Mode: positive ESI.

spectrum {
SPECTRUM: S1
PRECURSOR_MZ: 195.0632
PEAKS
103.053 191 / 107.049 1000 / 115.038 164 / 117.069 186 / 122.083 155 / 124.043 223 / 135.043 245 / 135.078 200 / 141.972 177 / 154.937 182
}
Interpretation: Neutral losses: C2H4O2 to 135.043. Fragments with one fitting formula: 117.069 C9H9+, 103.053 C8H7+. No confident formula. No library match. tR 1.6 min.

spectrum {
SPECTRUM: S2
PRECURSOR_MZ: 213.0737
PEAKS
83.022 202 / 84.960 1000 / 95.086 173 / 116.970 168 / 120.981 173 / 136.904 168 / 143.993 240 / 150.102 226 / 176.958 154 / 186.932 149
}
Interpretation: No confident formula. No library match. tR 1.7 min.

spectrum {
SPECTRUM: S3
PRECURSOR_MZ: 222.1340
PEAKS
79.055 67 "C6H7+" / 81.034 1000 "C5H5O+" / 95.049 485 "C6H7O+" / 105.047 133 / 105.070 70 "C8H9+" / 123.044 76 "C7H7O2+ (loss of C2H13NO3)" / 127.033 87 / 127.077 72 / 129.071 86 / 163.074 85
}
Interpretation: Best ion formula, uncertain: C9H20NO5+. This scan alone may not settle the call. (p = 0.77). tR 2.3 min.

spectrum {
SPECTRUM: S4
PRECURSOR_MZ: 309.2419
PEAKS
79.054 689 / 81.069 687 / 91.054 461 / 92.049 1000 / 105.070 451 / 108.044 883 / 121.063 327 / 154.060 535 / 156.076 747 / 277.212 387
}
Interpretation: The ion is C19H33O3+. This scan alone may not settle the call. Much of the strong signal is not assigned to this ion. tR 3.0 min.

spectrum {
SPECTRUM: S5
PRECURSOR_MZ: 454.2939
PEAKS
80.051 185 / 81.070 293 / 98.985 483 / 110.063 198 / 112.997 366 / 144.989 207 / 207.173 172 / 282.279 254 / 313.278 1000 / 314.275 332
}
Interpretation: Best ion formula, uncertain: C21H45NO7P+. tR 4.3 min.

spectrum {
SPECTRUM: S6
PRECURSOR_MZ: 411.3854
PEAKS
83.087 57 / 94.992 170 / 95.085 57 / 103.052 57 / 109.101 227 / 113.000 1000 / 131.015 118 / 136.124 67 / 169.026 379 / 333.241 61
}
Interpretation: Fragments with one fitting formula: 109.101 C8H13+, 95.085 C7H11+. No confident formula. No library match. tR 4.5 min.

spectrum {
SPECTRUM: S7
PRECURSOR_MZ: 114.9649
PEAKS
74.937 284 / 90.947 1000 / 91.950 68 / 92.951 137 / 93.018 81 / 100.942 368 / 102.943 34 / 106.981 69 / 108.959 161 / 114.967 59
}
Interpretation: Reads as inorganic or metal-containing ion. (p = 0.80). tR 6.6 min.

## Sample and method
Source: Mus musculus
Instrument: maXis
Preparation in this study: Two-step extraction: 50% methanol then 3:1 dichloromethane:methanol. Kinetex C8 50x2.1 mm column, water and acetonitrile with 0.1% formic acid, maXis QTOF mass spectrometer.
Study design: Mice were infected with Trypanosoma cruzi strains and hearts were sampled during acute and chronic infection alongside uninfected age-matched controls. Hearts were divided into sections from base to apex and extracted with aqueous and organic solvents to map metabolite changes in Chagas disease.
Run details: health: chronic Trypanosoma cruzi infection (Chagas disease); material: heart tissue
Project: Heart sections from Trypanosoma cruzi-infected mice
